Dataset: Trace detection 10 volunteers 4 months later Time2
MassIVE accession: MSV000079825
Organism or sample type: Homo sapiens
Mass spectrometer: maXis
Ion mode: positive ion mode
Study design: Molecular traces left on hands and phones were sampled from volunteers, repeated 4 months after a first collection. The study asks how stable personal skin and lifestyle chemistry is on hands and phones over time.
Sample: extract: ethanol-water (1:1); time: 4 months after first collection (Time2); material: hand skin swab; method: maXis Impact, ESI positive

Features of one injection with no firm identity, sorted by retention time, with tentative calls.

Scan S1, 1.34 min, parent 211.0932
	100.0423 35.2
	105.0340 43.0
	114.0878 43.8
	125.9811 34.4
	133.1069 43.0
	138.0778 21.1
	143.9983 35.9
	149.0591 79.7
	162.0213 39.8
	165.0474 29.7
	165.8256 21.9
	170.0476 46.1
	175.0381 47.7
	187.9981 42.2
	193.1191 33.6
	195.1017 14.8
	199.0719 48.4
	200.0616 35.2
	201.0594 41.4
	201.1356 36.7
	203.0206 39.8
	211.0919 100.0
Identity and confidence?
Tentative composition C9H16NaO4+. Another ion of the same compound would help confirm this. Much of the strong signal is not assigned to this ion.

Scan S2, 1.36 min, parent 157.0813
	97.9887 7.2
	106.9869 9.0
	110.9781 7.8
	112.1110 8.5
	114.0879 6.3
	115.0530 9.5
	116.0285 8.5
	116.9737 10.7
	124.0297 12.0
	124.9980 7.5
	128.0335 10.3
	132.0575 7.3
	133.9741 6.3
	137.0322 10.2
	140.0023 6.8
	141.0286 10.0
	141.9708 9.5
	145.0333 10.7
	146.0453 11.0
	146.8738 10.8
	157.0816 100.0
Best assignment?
Tentative composition C6H14NaO3+. This spectrum alone may not be enough to confirm it.

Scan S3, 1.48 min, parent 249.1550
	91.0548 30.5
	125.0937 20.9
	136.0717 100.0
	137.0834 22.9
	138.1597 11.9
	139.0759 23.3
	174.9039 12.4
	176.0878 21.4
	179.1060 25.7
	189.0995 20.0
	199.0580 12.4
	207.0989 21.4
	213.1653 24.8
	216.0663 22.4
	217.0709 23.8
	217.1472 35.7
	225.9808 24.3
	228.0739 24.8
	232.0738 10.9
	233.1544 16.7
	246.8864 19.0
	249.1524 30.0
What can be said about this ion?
Tentative composition C12H22N2NaO2+. This scan alone may not settle the call.

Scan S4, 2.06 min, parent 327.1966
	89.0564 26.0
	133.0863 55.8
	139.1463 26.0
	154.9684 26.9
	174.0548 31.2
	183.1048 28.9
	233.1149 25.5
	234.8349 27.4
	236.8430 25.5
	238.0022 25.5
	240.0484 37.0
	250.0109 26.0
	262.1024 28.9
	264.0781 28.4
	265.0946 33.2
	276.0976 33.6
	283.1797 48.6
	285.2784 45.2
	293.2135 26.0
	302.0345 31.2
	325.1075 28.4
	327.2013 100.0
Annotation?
Tentative composition C14H31O8+. This scan alone may not settle the call. Much of the strong signal is not assigned to this ion.

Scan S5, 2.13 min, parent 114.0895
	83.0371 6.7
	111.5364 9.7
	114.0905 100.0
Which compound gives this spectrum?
Tentative composition C6H12NO+. This scan alone may not settle the call.

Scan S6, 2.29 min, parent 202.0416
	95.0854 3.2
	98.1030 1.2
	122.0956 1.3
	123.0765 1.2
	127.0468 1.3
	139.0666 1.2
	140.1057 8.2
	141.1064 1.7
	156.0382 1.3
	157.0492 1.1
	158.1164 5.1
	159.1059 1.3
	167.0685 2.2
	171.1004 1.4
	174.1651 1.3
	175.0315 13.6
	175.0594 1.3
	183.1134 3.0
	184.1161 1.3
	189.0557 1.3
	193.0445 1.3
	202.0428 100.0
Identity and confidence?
Tentatively Thiabendazole, c1ccc2[nH]c(-c3cscn3)nc2c1 (C10H7N3S, [M+H]+).

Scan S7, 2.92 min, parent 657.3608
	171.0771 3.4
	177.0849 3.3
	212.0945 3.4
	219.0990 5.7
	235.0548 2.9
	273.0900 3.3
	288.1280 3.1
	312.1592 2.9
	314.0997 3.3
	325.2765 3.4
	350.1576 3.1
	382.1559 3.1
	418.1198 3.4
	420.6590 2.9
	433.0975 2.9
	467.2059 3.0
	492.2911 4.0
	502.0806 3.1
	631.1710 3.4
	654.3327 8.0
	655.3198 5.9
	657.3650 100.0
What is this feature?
Tentative composition C28H58NaO15+. Another ion of the same compound would help confirm this.

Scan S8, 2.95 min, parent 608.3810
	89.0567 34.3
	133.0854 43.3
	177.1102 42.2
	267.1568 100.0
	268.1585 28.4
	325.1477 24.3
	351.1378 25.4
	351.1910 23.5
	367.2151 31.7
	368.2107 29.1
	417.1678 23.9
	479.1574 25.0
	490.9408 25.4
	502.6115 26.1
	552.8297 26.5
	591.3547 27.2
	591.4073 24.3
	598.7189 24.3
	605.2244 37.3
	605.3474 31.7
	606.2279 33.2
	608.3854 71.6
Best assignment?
Tentative composition C26H58NO14+. This scan alone may not settle the call.

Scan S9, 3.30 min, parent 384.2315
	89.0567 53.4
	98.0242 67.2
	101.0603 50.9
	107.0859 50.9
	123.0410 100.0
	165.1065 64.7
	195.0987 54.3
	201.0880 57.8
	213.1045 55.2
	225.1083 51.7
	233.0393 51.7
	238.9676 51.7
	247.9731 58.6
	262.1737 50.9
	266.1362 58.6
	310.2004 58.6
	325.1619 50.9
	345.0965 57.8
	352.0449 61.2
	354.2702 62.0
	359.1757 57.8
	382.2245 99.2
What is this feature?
Composition C18H35NNaO6+; not identified further. Another ion of the same compound would help confirm this.

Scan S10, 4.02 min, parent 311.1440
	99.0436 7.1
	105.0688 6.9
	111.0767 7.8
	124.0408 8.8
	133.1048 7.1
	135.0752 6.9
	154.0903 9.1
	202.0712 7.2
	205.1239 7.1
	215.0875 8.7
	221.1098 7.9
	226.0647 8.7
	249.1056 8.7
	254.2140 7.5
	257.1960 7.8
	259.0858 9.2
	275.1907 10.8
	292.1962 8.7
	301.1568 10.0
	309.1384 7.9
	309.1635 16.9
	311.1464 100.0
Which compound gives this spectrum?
Composition C14H24NaO6+; not identified further. Another ion of the same compound would help confirm this.

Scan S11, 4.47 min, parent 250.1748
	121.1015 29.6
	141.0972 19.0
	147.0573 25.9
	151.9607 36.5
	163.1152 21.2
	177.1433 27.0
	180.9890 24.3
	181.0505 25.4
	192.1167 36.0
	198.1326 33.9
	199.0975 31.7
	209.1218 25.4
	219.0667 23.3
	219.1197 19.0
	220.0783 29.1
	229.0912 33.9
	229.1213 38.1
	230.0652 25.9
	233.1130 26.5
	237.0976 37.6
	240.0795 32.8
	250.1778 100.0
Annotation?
Tentative composition C13H25NNaO2+. Another ion of the same compound would help confirm this. Much of the strong signal is not assigned to this ion.

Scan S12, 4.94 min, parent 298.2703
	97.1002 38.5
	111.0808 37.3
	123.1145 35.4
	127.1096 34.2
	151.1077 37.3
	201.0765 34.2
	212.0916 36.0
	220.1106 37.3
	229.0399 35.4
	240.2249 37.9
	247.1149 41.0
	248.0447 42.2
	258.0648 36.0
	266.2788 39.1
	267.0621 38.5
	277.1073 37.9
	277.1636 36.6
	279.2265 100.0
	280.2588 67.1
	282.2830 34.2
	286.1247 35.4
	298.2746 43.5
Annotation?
Tentative composition C18H36NO2+. Another ion of the same compound would help confirm this. Much of the strong signal is not assigned to this ion.

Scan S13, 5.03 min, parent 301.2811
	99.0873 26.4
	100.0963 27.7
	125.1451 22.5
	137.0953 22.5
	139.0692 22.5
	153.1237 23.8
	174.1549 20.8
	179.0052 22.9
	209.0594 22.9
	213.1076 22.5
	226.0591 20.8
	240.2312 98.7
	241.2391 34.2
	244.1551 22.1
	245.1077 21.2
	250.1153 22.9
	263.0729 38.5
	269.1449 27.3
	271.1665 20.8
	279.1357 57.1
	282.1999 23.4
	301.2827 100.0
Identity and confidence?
Tentative composition C17H37N2O2+. This scan alone may not settle the call. Much of the strong signal is not assigned to this ion.

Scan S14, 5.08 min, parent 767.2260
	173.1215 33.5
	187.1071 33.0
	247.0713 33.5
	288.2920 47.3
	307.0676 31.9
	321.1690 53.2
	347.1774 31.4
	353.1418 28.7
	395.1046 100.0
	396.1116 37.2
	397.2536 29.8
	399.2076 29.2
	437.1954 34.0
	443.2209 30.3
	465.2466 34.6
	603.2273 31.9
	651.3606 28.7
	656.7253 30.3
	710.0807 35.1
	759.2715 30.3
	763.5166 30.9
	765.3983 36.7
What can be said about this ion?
Tentatively Tangeritin, COc1ccc(-c2cc(=O)c3c(OC)c(OC)c(OC)c(OC)c3o2)cc1 (C20H20O7, [2M+Na]+). Another ion of the same compound would help confirm this. (p = 0.53).
Annotated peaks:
  187.1071 C11H16NaO+
  247.0713 C15H12NaO2+
  307.0676 C11H15O10+
  603.2273 C34H35O10+ (loss of C6H5NaO4)

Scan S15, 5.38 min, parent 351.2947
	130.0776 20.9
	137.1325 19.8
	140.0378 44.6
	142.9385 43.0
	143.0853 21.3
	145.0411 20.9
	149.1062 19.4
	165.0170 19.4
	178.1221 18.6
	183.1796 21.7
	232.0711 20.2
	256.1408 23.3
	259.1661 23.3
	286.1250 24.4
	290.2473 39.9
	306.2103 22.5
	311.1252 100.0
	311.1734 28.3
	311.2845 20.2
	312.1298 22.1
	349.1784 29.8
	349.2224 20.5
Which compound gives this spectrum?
Tentative composition C19H40N2NaO2+. Another ion of the same compound would help confirm this. Much of the strong signal is not assigned to this ion.

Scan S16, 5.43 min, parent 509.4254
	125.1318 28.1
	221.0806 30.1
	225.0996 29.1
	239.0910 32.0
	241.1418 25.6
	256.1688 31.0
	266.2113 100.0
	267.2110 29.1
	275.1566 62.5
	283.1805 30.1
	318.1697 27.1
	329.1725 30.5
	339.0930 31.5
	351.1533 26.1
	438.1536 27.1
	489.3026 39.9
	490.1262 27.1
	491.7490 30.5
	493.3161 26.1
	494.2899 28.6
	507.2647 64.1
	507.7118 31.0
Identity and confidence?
Tentative composition C28H58N2NaO4+. Another ion of the same compound would help confirm this. Much of the strong signal is not assigned to this ion.

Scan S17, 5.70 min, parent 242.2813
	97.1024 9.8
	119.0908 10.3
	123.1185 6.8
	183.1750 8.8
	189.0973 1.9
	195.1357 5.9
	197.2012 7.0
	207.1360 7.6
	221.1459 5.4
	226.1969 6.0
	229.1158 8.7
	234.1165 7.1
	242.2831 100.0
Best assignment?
Tentative composition C16H36N+. This scan alone may not settle the call.

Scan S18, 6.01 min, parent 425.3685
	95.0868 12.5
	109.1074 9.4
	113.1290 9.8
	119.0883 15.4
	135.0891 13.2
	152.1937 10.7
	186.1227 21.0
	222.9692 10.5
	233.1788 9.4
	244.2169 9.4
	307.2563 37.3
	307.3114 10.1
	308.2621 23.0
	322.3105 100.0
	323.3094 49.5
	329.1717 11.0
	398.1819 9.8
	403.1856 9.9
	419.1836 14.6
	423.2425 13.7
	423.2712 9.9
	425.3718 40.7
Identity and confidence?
Tentative composition C25H49N2O3+. This scan alone may not settle the call.

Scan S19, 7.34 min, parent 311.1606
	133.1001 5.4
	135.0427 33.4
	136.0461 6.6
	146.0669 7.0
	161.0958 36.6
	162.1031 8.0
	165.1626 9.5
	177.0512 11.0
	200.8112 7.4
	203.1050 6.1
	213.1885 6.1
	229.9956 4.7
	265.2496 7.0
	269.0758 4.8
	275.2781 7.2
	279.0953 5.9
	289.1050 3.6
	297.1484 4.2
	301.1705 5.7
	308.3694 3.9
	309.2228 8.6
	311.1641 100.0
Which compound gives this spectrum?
Tentative composition C20H23O3+. This scan alone may not settle the call.
